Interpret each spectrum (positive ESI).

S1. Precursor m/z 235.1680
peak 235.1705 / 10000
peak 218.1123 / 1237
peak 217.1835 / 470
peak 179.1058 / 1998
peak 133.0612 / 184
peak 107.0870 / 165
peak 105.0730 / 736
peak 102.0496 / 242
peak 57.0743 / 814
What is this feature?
Ion formula probably C15H23O2+. This scan alone may not settle the call. tR 1.1 min.

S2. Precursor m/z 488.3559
peak 488.3576 / 10000 = C26H50NO7+ precursor
peak 471.3303 / 5630 = C26H47O7+ (NH3 lost)
peak 471.2652 / 980
peak 415.2075 / 1705
peak 359.2065 / 3774 = C18H31O7+
peak 337.1687 / 736
peak 277.2162 / 1078
peak 233.1888 / 881
peak 231.0995 / 422
peak 165.0904 / 707 = C10H13O2+
peak 133.0865 / 625
peak 133.0648 / 773 = C9H9O+
peak 119.0847 / 1373
peak 74.1018 / 499
What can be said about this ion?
[M+NH4]+ of C26H46O7; best candidate, uncertain: CC(C)(C)CC(C)(C)c1ccc(OCCOCCOCCOCCOCCOCCO)cc1. This scan alone may not settle the call. tR 1.1 min.
Possible structures for C26H46O7 [M+NH4]+ (probability): 0.61 CC(C)(C)CC(C)(C)c1ccc(OCCOCCOCCOCCOCCOCCO)cc1; 0.39 other

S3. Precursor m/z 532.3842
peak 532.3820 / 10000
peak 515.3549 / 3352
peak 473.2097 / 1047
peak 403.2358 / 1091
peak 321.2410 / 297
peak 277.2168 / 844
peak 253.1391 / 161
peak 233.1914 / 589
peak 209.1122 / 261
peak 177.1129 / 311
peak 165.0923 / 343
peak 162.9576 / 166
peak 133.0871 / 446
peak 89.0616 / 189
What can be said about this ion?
Fragments with one fitting formula: 165.0923 C10H13O2+, 133.0871 C6H13O3+. tR 1.1 min.

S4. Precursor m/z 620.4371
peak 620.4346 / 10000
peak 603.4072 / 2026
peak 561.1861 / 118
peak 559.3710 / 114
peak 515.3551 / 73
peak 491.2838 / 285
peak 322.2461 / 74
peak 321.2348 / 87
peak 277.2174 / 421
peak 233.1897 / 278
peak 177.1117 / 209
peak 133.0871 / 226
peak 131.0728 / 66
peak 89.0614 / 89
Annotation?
Composition C32H62NO10+; not identified further. tR 1.1 min.

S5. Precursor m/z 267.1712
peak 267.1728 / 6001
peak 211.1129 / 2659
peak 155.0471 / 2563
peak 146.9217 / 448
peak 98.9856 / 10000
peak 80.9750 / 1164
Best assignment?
Composition C12H28O4P+; not identified further. This scan alone may not settle the call. tR 1.1 min.

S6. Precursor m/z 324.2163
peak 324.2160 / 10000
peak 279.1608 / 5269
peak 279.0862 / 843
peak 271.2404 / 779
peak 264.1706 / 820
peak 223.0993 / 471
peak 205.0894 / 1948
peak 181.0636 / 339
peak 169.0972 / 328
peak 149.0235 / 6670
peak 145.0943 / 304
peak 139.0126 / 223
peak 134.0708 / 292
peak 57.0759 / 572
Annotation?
Losses from the precursor: C2H7N to 279.1608. Candidate ion formulas, none certain: C18H30NO4+ (36% of fragment height). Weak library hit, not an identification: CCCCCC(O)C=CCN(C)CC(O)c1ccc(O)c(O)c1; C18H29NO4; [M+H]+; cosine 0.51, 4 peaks. tR 1.1 min.

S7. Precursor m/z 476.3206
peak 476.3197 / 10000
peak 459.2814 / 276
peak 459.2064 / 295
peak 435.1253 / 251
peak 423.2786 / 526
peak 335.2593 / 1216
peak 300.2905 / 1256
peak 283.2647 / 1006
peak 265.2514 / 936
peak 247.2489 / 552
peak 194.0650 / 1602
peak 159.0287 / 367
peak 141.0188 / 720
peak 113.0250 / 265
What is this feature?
Losses from the precursor: C6H8O6 to 300.2905. tR 1.1 min.

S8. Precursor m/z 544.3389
peak 544.3380 / 9297 = C28H51NO7P+ precursor
peak 526.3275 / 1063 = C28H49NO6P+ (H2O lost)
peak 184.0729 / 10000 = C5H15NO4P+
peak 124.9999 / 524 = C2H6O4P+
peak 86.0973 / 265
Identity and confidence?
A weak lead: LPC 20:4, C28H50NO7P, [M+H]+. tR 1.1 min.

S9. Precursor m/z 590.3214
peak 590.3209 / 10000 = C30H50NNaO7P+ precursor
peak 531.2477 / 4038 = C27H41NaO7P+ (C3H9N lost)
peak 530.1266 / 180
peak 407.2539 / 1086
peak 385.2735 / 521
peak 146.9818 / 633 = C2H5NaO4P+
peak 86.0975 / 88
What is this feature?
A weak lead: LPC 22:6, C30H50NO7P, [M+Na]+. tR 1.1 min.

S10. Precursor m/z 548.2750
peak 548.2736 / 10000 = C27H44NNaO7P+ precursor
peak 546.5259 / 166
peak 530.1125 / 113
peak 505.2310 / 3047 = C25H39NaO7P+ (C2H5N lost)
peak 487.2255 / 67
peak 425.2709 / 172
peak 407.2584 / 1311
peak 385.2716 / 870
peak 186.0784 / 113
peak 184.0721 / 69
peak 164.0066 / 293
peak 120.9676 / 240
Which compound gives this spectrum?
A weak lead: LPE 22:6, C27H44NO7P, [M+Na]+. tR 1.2 min.

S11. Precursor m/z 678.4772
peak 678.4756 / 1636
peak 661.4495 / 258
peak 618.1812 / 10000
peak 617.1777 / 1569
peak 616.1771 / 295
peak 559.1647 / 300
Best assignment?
Ion formula probably C35H68NO11+. Much of the strong signal is not assigned to this ion. tR 1.2 min.

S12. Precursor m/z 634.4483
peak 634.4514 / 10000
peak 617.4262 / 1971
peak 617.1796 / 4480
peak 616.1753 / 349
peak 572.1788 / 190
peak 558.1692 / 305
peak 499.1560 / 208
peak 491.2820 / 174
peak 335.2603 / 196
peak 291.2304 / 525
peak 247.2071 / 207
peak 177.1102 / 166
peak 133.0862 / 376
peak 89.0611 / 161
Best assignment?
Composition C33H64NO10+; not identified further. This scan alone may not settle the call. tR 1.3 min.

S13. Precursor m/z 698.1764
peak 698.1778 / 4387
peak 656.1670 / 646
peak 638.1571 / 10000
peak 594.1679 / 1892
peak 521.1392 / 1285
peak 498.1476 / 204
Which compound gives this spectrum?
Losses from the precursor: C2H4O2 to 638.1571. Candidate ion formulas, none certain: C26H36NO21+ (100% of fragment height). tR 1.4 min.

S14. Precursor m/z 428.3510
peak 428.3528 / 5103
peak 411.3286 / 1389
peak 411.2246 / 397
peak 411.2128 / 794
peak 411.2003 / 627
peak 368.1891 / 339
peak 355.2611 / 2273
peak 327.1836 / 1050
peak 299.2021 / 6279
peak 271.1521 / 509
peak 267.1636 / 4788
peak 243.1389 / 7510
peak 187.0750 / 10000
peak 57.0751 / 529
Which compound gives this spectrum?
Candidate ion formulas, none certain: C28H46NO2+ (46% of fragment height). If right, neutral C28H45NO2, [M+H]+. If C28H46NO2+: peaks explained: 411.3286 C28H43O2+, 299.2021 C20H27O2+, 243.1389 C16H19O2+, 187.0750 C12H11O2+. tR 1.5 min.

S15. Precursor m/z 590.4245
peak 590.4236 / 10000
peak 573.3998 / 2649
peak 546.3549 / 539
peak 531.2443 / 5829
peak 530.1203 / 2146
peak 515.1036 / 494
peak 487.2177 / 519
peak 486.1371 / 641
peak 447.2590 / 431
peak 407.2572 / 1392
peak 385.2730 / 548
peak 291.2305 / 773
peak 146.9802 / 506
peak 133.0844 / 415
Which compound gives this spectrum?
Ion formula probably C31H60NO9+. This scan alone may not settle the call. tR 1.5 min.

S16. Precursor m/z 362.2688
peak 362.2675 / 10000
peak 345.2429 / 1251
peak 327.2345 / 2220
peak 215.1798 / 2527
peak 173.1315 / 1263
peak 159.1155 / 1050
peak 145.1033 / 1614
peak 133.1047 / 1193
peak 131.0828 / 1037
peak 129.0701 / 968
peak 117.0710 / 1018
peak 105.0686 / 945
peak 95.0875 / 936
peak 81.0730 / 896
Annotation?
Composition C22H36NO3+; not identified further. tR 1.5 min.

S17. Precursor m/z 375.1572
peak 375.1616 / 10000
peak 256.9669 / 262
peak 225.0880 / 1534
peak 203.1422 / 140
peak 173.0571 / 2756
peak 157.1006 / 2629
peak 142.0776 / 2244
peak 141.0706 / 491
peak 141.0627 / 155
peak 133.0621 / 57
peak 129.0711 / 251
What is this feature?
Fragments with one fitting formula: 141.0706 C11H9+, 129.0711 C10H9+. Candidate ion formulas, none certain: C16H27N2O6S+ (87% of fragment height). tR 1.5 min.

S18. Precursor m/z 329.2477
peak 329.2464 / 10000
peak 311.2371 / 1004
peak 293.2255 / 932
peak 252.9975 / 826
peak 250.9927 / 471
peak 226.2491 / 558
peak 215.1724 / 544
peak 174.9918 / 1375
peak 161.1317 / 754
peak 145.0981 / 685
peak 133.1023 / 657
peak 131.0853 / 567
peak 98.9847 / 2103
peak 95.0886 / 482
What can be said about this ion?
Composition C22H33O2+; not identified further. tR 1.6 min.

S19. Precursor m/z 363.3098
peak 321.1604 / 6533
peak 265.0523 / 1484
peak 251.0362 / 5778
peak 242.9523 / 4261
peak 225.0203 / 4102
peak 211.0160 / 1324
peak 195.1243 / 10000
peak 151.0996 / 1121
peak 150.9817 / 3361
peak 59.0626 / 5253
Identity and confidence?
Tentatively 3,6,9,12-Tetraoxatetracosan-1-ol, CCCCCCCCCCCCOCCOCCOCCOCCO or a related isomer (C20H42O5, [M+H]+). tR 1.7 min.

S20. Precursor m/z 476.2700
peak 476.2743 / 10000 = C21H44NNaO7P+ precursor
peak 459.2447 / 239
peak 458.2622 / 191
peak 433.2326 / 7837 = C19H39NaO7P+ (C2H5N lost)
peak 415.2215 / 1636 = C19H37NaO6P+ (C2H7NO lost)
peak 353.2682 / 167
peak 313.2753 / 837 = C19H37O3+
peak 195.0027 / 168
peak 176.9927 / 161
What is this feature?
A weak lead: LPE 16:0, C21H44NO7P, [M+Na]+. tR 1.8 min.

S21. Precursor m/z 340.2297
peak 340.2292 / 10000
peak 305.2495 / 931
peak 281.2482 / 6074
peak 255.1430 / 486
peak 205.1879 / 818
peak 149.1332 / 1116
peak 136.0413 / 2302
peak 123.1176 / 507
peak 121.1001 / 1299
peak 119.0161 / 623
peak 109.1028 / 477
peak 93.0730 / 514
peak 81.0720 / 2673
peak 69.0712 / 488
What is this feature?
Fragments with one fitting formula: 149.1332 C11H17+, 123.1176 C9H15+. tR 1.8 min.

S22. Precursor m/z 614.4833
peak 614.4832 / 10000 = C31H68NO10+ precursor
peak 597.4559 / 423 = C31H65O10+ (NH3 lost)
peak 555.1642 / 104
peak 496.1552 / 71
peak 415.2542 / 3467 = C18H39O10+
peak 371.2258 / 159 = C16H35O9+
peak 334.1696 / 300
peak 327.2023 / 128
peak 265.1623 / 85
peak 221.1369 / 176
peak 177.1122 / 524 = C8H17O4+
peak 133.0861 / 845 = C6H13O3+
peak 89.0613 / 322
Best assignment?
Likely formula C31H64O10 ([M+NH4]+, ion C31H68NO10+). tR 1.9 min.
Possible structures for C31H64O10 [M+NH4]+ (probability): 0.05 CCCCCCCCCCCCCOCCOCCOCCOCCOCCOCCOCCOCCOCCO; 0.05 CCCCCCCC(CCCCC)OCCOCCOCCOCCOCCOCCOCCOCCOCCO; 0.03 CCCCCCCCCCCC(C)OCCOCCOCCOCCOCCOCCOCCOCCOCCO (in silico); 0.87 other

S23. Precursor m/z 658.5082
peak 658.5107 / 10000 = C33H72NO11+ precursor
peak 656.4130 / 70
peak 641.4812 / 323 = C33H69O11+ (NH3 lost)
peak 599.2930 / 237
peak 475.3037 / 203
peak 459.2796 / 2571 = C20H43O11+
peak 415.2585 / 128
peak 371.2272 / 93
peak 319.1939 / 138
peak 265.1646 / 83
peak 221.1372 / 119
peak 177.1116 / 374 = C8H17O4+
peak 133.0858 / 605 = C6H13O3+
peak 89.0607 / 266 = C4H9O2+
Best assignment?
Likely formula C33H68O11 ([M+NH4]+, ion C33H72NO11+). tR 1.9 min.
Possible structures for C33H68O11 [M+NH4]+ (probability): 0.28 CCCCCCCCCCCC(C)OCCOCCOCCOCCOCCOCCOCCOCCOCCOCCO; 0.10 C13-Alcohol-10-ethoxylate, CCCCCCCCCCCCCOCCOCCOCCOCCOCCOCCOCCOCCOCCOCCO; 0.62 other

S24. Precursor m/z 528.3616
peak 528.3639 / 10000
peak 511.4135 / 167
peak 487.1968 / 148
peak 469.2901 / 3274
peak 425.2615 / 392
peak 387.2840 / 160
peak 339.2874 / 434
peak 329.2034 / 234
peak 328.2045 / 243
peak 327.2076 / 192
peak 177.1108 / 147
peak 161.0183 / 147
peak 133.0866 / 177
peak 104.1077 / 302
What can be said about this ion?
Losses from the precursor: C3H9N to 469.2901. Fragments with one fitting formula: 133.0866 C6H13O3+, 104.1077 C5H14NO+. tR 1.9 min.

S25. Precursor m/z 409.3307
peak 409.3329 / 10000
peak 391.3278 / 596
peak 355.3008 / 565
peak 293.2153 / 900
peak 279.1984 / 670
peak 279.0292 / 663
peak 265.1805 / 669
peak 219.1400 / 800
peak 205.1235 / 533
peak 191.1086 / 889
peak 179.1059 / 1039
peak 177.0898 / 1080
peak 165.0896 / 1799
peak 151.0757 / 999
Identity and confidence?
Losses from the precursor: 3 H2O to 355.3008. tR 1.9 min.

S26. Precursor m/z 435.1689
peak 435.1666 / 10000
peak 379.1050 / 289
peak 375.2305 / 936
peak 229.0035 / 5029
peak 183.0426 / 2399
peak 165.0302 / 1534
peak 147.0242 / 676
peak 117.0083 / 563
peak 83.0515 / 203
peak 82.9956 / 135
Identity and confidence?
Candidate ion formulas, none certain: C20H27N4O5S+ (78% of fragment height). tR 1.9 min.

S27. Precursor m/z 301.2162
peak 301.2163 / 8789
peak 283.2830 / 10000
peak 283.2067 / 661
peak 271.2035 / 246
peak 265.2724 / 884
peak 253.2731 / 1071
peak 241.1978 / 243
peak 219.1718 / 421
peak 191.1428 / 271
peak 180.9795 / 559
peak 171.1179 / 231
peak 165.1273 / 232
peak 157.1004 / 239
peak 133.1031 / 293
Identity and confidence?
Ion formula probably C20H29O2+. May be an in-source fragment. Much of the strong signal is not assigned to this ion. tR 2.0 min.

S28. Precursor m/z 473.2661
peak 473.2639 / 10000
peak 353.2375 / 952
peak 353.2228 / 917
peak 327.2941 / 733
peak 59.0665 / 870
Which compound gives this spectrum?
Ion formula probably C22H43NaO7P+. Another ion of the same compound would help confirm this. tR 2.0 min.

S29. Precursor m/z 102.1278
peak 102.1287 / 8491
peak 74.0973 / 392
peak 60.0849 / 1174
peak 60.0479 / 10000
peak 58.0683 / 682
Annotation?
Ion formula probably C6H16N+. tR 2.0 min.

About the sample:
Run details: method: positive mode; run type: pooled QC
Project: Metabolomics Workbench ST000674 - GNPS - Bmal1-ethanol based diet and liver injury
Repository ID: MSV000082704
